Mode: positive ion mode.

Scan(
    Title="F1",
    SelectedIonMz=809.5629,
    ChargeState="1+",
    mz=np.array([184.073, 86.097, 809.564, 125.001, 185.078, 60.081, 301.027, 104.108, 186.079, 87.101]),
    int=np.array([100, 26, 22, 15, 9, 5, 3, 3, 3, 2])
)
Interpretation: By mass alone: 86.097 C5H12N+, 60.081 C3H10N+. Formula: undetermined. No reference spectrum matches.

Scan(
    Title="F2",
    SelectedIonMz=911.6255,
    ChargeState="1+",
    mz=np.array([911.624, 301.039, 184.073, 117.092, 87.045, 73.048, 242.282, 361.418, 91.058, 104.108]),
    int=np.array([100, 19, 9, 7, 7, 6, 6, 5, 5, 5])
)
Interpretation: By mass alone: 117.092 C6H13O2+, 104.108 C5H14NO+, 87.045 C4H7O2+. Formula: undetermined. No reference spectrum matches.

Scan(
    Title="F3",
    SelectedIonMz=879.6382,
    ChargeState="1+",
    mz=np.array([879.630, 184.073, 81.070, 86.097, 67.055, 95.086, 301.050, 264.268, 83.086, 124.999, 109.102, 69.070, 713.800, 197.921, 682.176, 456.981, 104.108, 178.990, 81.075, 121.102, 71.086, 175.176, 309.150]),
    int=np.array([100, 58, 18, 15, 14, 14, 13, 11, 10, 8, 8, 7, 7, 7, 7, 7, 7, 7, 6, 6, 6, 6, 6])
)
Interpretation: By mass alone: 109.102 C8H13+, 104.108 C5H14NO+, 95.086 C7H11+, 86.097 C5H12N+, 83.086 C6H11+, 81.070 C6H9+, 71.086 C5H11+, 69.070 C5H9+, 67.055 C5H7+. Formula: undetermined. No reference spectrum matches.

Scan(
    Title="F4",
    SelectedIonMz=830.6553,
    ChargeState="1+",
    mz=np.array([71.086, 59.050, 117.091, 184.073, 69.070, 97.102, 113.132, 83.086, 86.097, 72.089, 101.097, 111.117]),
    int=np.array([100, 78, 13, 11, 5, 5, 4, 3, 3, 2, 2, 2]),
    assignment=["C5H11+", "C3H7O+", "C6H13O2+", "C9H12O4+•", "C5H9+", "C7H13+", "C8H17+", "", "", "", "", ""]
)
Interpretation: Ion formula probably C43H92NO13+. (p = 0.51).

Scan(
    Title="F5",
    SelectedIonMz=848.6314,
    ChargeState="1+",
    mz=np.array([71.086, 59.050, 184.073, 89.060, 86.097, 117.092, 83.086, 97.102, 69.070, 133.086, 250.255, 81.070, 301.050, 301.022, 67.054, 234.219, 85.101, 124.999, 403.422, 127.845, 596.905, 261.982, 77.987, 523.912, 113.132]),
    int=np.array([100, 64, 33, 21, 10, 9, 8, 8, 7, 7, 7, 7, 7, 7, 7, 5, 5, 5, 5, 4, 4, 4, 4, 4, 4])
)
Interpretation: By mass alone: 133.086 C6H13O3+, 117.092 C6H13O2+, 97.102 C7H13+, 89.060 C4H9O2+, 86.097 C5H12N+, 83.086 C6H11+, 81.070 C6H9+, 71.086 C5H11+, 69.070 C5H9+, 67.054 C5H7+, 59.050 C3H7O+. Formula: undetermined. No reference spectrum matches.

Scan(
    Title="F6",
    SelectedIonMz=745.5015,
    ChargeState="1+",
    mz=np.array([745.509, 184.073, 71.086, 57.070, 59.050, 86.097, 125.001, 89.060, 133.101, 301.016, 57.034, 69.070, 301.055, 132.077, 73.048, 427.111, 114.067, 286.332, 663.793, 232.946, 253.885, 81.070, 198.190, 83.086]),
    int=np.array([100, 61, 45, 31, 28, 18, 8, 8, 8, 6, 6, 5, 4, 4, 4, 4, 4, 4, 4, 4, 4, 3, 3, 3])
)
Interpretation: By mass alone: 133.101 C10H13+, 89.060 C4H9O2+, 83.086 C6H11+, 81.070 C6H9+, 71.086 C5H11+, 69.070 C5H9+, 59.050 C3H7O+, 57.070 C4H9+, 57.034 C3H5O+. Formula: undetermined. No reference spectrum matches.

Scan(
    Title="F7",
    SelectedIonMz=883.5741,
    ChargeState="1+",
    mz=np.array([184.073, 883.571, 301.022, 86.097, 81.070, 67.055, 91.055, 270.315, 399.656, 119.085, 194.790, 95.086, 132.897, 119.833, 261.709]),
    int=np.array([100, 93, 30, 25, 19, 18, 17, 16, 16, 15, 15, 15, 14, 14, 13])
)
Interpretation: By mass alone: 95.086 C7H11+, 91.055 C7H7+, 86.097 C5H12N+, 81.070 C6H9+, 67.055 C5H7+. Formula: undetermined. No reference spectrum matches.

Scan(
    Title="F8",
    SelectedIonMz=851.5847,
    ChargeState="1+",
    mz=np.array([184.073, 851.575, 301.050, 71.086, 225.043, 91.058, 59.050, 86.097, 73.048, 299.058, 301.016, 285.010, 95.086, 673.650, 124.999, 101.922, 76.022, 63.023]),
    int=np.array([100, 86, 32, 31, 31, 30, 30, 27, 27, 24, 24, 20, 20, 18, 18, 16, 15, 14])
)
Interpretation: By mass alone: 95.086 C7H11+, 86.097 C5H12N+, 71.086 C5H11+, 63.023 C5H3+, 59.050 C3H7O+. Formula: undetermined. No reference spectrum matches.

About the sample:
Species named by the depositors: Rattus norvegicus
Mass spectrometer: Thermo Q Exactive HF-X Orbitrap
Preparation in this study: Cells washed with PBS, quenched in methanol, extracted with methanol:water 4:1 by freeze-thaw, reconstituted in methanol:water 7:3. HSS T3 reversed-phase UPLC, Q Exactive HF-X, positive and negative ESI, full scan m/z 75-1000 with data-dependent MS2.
Method: positive ion mode, reversed phase HSS T3
Sample: chromatography: Reversed phase; ACQUITY UPLC HSS T3 (100 x 2.1mm,1.8um); material: Rat H9C2 cell line
Data set: The metabolic effects of succinylation and desuccinylation of HADHB at lysine 292
